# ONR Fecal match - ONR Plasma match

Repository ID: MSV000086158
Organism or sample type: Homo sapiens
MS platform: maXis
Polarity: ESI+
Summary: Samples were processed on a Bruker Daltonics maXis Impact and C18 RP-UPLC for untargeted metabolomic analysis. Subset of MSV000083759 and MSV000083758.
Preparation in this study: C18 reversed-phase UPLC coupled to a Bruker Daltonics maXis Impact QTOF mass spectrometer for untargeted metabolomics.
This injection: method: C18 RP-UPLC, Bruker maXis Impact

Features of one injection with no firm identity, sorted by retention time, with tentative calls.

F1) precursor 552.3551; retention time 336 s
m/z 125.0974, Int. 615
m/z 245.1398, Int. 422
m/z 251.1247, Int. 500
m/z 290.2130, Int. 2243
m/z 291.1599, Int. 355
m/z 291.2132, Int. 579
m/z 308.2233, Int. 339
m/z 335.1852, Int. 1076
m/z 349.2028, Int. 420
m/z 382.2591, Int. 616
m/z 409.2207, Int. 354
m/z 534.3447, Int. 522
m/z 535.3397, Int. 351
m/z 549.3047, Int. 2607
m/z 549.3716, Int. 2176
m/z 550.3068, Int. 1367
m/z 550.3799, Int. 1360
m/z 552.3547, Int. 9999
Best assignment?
Precursor loses H2O to 534.3447.

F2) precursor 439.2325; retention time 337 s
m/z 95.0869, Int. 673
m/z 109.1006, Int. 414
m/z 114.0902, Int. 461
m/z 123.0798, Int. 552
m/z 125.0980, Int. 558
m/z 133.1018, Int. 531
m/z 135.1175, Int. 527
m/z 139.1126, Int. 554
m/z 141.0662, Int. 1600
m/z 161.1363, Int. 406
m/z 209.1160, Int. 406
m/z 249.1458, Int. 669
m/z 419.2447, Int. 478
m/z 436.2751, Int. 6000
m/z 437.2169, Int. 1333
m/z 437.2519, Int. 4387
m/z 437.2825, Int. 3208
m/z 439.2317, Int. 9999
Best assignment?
By mass alone: 125.0980 C8H13O+, 95.0869 C7H11+.

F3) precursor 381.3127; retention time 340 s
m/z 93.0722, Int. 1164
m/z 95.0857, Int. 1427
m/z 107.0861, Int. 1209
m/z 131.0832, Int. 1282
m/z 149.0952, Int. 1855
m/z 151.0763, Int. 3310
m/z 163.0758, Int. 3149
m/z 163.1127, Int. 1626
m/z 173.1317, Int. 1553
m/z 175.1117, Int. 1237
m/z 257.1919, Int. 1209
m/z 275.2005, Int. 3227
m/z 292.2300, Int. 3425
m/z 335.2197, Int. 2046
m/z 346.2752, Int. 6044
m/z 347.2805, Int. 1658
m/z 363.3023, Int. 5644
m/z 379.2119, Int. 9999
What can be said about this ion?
Precursor loses H2O to 363.3023, H2O + NH3 to 346.2752.

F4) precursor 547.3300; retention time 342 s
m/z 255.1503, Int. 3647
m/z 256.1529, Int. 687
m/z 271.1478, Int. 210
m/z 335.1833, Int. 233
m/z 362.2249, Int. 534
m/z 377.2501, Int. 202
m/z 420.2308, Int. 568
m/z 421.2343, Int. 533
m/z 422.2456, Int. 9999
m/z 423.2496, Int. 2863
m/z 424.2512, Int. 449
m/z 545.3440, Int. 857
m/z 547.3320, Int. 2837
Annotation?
Likely formula C32H42N4O4 ([M+H]+, ion C32H43N4O4+). Class: Tetrapyrroles and derivatives.
Peak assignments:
  255.1503: C16H19N2O+
  362.2249: C23H28N3O+
  421.2343: C27H33O4+
  547.3320: precursor

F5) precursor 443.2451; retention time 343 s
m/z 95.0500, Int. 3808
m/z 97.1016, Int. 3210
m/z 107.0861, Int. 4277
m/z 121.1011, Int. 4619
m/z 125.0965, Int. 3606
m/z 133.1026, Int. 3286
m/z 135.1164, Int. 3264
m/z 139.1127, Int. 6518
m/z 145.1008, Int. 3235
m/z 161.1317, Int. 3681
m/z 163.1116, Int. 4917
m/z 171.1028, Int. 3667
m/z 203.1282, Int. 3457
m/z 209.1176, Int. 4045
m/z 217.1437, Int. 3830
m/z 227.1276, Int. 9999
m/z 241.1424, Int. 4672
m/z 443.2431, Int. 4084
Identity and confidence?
By mass alone: 97.1016 C7H13+. Formula candidates: C26H35O6+, score 0.43.

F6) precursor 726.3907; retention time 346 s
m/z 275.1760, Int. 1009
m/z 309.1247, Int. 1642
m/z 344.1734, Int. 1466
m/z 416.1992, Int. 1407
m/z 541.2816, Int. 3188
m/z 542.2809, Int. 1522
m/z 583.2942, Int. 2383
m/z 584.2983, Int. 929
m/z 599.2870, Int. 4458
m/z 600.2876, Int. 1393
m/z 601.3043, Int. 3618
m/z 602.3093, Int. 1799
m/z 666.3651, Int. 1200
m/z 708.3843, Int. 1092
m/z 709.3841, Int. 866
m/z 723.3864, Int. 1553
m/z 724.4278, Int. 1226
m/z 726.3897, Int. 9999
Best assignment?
Precursor loses H2O to 708.3843, C2H4O2 to 666.3651. Formula candidates: C33H60NO16+, score 0.18.

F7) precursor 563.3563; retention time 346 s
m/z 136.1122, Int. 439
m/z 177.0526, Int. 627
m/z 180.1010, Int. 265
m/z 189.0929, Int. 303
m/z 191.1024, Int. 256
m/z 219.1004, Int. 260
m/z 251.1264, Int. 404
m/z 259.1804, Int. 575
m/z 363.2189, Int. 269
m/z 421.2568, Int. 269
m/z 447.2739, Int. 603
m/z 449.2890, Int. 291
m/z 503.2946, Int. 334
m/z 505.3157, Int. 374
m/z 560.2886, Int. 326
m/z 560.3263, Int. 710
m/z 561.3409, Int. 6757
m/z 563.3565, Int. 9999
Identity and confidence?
Formula candidates: C27H51N2O10+, score 0.25.

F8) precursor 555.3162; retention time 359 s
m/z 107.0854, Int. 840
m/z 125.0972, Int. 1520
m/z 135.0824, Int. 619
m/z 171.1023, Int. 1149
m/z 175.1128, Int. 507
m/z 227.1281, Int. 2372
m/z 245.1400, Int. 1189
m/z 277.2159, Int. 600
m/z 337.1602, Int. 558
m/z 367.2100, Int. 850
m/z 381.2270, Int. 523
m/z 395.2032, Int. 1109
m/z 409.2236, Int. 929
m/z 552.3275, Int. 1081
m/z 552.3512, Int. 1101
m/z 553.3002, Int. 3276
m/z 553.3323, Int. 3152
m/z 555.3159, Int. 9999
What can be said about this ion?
Unassigned.

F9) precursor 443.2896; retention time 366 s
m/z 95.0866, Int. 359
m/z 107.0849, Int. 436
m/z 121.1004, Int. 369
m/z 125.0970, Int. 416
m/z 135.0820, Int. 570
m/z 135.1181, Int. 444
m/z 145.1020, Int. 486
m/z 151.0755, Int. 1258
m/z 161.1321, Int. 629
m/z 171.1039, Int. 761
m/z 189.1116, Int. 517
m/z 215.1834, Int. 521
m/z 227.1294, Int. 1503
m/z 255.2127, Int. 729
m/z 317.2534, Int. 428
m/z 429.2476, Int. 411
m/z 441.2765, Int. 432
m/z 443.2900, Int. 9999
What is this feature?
By mass alone: 135.1181 C10H15+, 95.0866 C7H11+.

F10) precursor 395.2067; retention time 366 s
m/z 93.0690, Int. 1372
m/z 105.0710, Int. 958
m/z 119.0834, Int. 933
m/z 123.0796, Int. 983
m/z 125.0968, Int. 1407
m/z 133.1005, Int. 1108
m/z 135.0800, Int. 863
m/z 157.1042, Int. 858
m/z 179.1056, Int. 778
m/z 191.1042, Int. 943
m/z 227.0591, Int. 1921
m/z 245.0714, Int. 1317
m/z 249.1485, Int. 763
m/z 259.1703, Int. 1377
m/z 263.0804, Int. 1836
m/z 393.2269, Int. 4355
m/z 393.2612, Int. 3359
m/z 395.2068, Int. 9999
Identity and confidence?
Precursor loses C6H10O4 to 249.1485.

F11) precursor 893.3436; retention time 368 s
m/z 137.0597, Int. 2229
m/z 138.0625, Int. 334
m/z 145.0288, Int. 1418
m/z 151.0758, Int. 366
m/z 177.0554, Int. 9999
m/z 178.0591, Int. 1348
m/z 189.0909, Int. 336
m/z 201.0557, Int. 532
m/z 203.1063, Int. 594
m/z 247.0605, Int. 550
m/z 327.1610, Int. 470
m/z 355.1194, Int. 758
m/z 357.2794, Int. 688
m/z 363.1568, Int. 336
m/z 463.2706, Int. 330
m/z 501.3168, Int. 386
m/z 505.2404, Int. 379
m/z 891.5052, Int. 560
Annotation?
Likely formula C50H52O15 ([M+H]+, ion C50H53O15+).
Peak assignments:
  137.0597: C8H9O2+
  145.0288: C9H5O2+
  177.0554: C10H9O3+
  201.0557: C12H9O3+
  203.1063: C13H15O2+
  247.0605: C13H11O5+
  327.1610: C20H23O4+
  355.1194: C20H19O6+
  357.2794: C24H37O2+

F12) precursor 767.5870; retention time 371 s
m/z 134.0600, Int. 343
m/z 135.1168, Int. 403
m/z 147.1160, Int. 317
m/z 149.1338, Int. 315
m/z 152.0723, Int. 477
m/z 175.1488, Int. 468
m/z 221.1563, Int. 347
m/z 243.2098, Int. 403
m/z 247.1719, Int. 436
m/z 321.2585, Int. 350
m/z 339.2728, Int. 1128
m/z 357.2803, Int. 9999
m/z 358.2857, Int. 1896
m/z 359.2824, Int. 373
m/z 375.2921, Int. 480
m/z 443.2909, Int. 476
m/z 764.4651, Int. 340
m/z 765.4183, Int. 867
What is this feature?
Tentatively CC(CCC(=O)OC1CCC2(C)C(CCC3C2CC(O)C2(C)C(C(C)CCC(=O)O)CCC32)C1)C1CCC2C3CCC4CC(O)CCC4(C)C3CC(O)C12C or a related isomer (C48H78O7, [M+H]+).
Peak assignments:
  135.1168: C10H15+
  175.1488: C13H19+
  243.2098: C18H27+
  247.1719: C16H23O2+
  339.2728: C24H35O+
  357.2803: C24H37O2+
  375.2921: C24H39O3+
Chance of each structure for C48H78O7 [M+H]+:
  CC(CCC(=O)OC1CCC2(C)C(C1)CC(O)C1C2CCC2(C)C(C(C)CCC(=O)O)CCC12)C1CCC2C3C(O)CC4CC(O)CCC4(C)C3CCC12C 0.12
  CC(CCC(=O)OC1CCC2(C)C(CCC3C2CC(O)C2(C)C(C(C)CCC(=O)O)CCC32)C1)C1CCC2C3CCC4CC(O)CCC4(C)C3CC(O)C12C 0.08
  CC(CCC(=O)O)C1CCC2C3C(O)CC4CC(OC(=O)CCC(C)C5CCC6C7CCC8CC(O)CCC8(C)C7CC(O)C56C)CCC4(C)C3CCC12C 0.03
  CC(CCC(=O)OC1CCC2(C)C(C1)CC(O)C1C2CCC2(C)C(C(C)CCC(=O)O)CCC12)C1CCC2C3CC(O)C4CC(O)CCC4(C)C3CCC12C 0.03
  CC(CCC(=O)OC1CC2CC(O)CCC2(C)C2CCC3(C)C(C(C)CCC(=O)O)CCC3C12)C1CCC2C3C(O)CC4CC(O)CCC4(C)C3CCC12C 0.03
  other 0.71

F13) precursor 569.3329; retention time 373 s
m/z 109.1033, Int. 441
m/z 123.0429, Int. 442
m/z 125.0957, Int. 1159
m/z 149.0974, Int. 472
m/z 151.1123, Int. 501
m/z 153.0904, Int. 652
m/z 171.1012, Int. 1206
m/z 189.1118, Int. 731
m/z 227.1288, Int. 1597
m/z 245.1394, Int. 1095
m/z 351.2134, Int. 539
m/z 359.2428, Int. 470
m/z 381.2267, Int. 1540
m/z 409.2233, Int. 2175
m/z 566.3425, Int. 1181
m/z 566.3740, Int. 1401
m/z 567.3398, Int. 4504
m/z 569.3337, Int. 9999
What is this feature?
Likely formula C28H50O10 ([M+Na]+, ion C28H50NaO10+).
Peak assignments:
  109.1033: C8H13+
  149.0974: C10H13O+
  151.1123: C10H15O+
  189.1118: C9H17O4+
  351.2134: C18H32NaO5+
  409.2233: C20H34NaO7+
  569.3337: precursor

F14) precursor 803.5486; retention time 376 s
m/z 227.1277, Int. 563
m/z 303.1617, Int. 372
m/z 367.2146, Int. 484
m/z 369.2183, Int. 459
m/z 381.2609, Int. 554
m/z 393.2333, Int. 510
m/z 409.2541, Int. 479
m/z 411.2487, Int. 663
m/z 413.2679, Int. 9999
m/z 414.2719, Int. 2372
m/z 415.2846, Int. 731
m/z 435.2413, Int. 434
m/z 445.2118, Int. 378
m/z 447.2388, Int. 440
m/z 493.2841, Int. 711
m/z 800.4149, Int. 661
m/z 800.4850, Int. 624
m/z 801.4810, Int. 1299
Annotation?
Best ion formula, uncertain: C48H76NaO8+.
Peak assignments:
  411.2487: C24H36NaO4+

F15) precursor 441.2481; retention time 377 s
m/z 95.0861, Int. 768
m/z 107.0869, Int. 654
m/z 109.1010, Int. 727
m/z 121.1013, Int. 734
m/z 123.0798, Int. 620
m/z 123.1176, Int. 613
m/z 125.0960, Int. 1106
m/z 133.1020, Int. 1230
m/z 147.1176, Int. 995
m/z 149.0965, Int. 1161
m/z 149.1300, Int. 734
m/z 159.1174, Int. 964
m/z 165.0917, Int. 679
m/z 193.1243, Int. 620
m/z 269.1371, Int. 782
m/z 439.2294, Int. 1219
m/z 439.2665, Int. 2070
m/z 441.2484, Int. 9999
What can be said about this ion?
By mass alone: 107.0869 C8H11+.

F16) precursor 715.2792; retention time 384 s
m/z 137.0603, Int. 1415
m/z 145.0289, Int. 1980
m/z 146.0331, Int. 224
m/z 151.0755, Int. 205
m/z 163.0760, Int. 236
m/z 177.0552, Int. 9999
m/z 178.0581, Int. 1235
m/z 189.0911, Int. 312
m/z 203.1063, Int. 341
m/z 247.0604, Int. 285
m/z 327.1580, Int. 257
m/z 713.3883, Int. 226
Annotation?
Likely COc1cc(C=CC(=O)OCC(Cc2ccc(O)c(OC)c2)C(COC(=O)C=Cc2ccc(O)c(OC)c2)Cc2ccc(O)c(OC)c2)ccc1O (C40H42O12, [M+H]+).
Peak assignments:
  137.0603: C8H9O2+ (piece *Cc1ccc(O)c(OC)c1)
  145.0289: C9H5O2+
  177.0552: C10H9O3+ feruloyl acylium
Chance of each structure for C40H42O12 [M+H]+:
  COc1cc(C=CC(=O)OCC(Cc2ccc(O)c(OC)c2)C(COC(=O)C=Cc2ccc(O)c(OC)c2)Cc2ccc(O)c(OC)c2)ccc1O 0.72
  COc1ccc(C=CC(=O)OCC(Cc2ccc(O)c(OC)c2)C(COC(=O)C=Cc2ccc(O)c(OC)c2)Cc2ccc(O)c(OC)c2)cc1O 0.04
  other 0.24

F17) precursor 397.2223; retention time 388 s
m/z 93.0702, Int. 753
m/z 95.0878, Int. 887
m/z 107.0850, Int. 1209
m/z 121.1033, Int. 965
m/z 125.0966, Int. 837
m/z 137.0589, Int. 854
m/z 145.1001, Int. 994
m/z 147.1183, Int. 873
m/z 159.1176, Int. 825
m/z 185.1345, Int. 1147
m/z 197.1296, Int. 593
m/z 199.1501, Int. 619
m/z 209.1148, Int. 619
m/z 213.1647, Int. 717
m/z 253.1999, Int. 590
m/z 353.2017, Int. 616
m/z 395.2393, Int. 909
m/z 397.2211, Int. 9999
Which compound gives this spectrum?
Best ion formula, uncertain: C21H33O7+.
Peak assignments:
  93.0702: C7H9+
  107.0850: C8H11+
  121.1033: C9H13+
  125.0966: C8H13O+
  137.0589: C8H9O2+
  145.1001: C11H13+
  147.1183: C11H15+
  159.1176: C12H15+
  185.1345: C14H17+
  199.1501: C15H19+
  213.1647: C16H21+
  397.2211: precursor

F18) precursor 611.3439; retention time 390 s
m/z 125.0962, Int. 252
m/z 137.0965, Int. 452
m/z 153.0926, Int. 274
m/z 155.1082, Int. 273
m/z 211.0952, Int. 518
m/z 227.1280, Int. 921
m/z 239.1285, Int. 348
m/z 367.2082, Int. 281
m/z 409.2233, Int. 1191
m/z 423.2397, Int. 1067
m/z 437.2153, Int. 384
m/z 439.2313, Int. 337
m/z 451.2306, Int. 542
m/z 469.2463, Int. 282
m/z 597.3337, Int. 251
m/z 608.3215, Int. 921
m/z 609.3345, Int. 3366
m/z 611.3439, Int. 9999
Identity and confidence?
Formula candidates: C32H51O11+, score 0.74. Top candidate: [M+H]+ of C32H50O11. Assuming C32H51O11+: fragment formulas: 597.3337 C31H49O11+, 469.2463 C24H37O9+, 451.2306 C24H35O8+, 439.2313 C23H35O8+, 437.2153 C23H33O8+, 423.2397 C23H35O7+, 409.2233 C22H33O7+, 239.1285 C13H19O4+, 227.1280 C12H19O4+, 211.0952 C11H15O4+, 155.1082 C9H15O2+, 153.0926 C9H13O2+, 137.0965 C9H13O+, 125.0962 C8H13O+.

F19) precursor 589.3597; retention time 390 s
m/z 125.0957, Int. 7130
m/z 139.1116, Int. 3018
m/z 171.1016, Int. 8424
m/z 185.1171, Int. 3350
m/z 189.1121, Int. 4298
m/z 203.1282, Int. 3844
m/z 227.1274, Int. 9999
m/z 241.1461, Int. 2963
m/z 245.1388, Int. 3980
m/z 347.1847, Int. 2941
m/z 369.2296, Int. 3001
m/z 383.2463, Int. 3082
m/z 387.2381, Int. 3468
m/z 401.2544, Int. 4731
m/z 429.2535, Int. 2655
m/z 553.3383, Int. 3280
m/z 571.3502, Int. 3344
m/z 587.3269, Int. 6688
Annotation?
Precursor loses H2O to 571.3502, 2 H2O to 553.3383. Formula candidates: C30H53O11+, score 0.68; C31H49N4O7+, score 0.09. Top candidate: [M+H]+ of C30H52O11. Assuming C30H53O11+: fragment formulas: 571.3502 C30H51O10+, 553.3383 C30H49O9+, 429.2535 C22H37O8+, 401.2544 C21H37O7+, 387.2381 C20H35O7+, 383.2463 C21H35O6+, 369.2296 C20H33O6+, 245.1388 C12H21O5+, 241.1461 C13H21O4+, 227.1274 C12H19O4+, 203.1282 C10H19O4+, 189.1121 C9H17O4+, 185.1171 C10H17O3+, 171.1016 C9H15O3+, 139.1116 C9H15O+, 125.0957 C8H13O+.

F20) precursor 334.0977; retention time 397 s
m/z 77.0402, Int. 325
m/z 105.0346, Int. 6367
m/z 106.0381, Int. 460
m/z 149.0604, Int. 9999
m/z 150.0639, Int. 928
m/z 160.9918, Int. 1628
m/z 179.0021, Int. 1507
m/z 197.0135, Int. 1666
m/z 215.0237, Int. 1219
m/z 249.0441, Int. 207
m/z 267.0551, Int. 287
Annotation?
Unassigned.

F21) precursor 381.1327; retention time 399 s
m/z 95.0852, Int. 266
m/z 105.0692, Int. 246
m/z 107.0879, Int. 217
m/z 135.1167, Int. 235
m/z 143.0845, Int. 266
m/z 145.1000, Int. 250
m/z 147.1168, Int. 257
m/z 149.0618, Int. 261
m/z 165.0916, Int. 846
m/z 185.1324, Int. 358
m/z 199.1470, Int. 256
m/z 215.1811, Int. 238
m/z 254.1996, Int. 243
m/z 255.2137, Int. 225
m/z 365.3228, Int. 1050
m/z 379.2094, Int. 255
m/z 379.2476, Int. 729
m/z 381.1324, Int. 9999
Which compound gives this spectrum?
Best ion formula, uncertain: C20H22NaO6+. The call may need more than this one scan.

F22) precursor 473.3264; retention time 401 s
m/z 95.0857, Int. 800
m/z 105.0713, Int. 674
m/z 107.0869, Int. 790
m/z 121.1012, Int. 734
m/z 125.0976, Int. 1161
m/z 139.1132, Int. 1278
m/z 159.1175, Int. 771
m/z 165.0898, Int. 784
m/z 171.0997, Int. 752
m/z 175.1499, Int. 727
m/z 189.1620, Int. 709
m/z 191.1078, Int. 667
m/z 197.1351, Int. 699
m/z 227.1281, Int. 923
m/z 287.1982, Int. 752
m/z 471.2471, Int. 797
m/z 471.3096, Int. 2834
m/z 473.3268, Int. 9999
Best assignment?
By mass alone: 107.0869 C8H11+.

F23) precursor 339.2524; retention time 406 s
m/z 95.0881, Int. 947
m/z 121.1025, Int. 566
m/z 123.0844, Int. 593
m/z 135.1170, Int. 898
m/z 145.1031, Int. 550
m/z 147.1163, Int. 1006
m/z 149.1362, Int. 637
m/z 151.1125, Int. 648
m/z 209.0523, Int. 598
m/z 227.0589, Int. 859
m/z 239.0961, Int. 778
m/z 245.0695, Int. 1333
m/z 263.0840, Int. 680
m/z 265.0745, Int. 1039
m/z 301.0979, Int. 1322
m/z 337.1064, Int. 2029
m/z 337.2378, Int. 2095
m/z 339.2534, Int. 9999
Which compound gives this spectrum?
By mass alone: 121.1025 C9H13+.

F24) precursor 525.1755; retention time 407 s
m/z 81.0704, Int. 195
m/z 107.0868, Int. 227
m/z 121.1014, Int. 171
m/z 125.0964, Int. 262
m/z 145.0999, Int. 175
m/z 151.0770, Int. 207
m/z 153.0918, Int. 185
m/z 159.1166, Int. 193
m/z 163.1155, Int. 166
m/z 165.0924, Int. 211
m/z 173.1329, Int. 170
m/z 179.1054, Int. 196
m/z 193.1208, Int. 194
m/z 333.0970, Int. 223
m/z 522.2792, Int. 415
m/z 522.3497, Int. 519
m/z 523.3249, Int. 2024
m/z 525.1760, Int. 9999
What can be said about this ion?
By mass alone: 107.0868 C8H11+.

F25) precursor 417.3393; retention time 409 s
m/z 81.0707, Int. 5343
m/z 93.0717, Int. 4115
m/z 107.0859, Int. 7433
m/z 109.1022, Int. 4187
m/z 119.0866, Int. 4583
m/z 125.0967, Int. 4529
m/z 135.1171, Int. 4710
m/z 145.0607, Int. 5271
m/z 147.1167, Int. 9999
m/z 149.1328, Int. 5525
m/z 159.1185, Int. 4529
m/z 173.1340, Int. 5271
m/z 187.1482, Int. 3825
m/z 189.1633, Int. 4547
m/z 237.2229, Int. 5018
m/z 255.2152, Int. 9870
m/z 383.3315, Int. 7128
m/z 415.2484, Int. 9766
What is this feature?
Best ion formula, uncertain: C27H45O3+.
Peak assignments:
  81.0707: C6H9+
  93.0717: C7H9+
  107.0859: C8H11+
  109.1022: C8H13+
  119.0866: C9H11+
  125.0967: C8H13O+
  135.1171: C10H15+
  147.1167: C11H15+
  149.1328: C11H17+
  159.1185: C12H15+
  173.1340: C13H17+
  187.1482: C14H19+
  189.1633: C14H21+
  237.2229: C16H29O+
Chance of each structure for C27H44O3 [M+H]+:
  CC(CCC(=O)C(C)(C)OO)C1CCC2C3CC=C4CCCCC4(C)C3CCC12C 0.06
  CC1=C(CCC(C)CO)OC2CC3C4CCC5CC(O)CCC5(C)C4CCC3(C)C12 0.05
  C=C(C)C(CCC(C)C1CCC2C3CC=C4CC(O)CCC4(C)C3CCC12C)OO 0.05
  Secalciferol, C=C1CCC(O)CC1=CC=C1CCCC2(C)C1CCC2C(C)CCC(O)C(C)(C)O 0.04
  CC(CC=CC(C)(C)OO)C1CCC2C3CC=C4CC(O)CCC4(C)C3CCC12C 0.03
  other 0.77
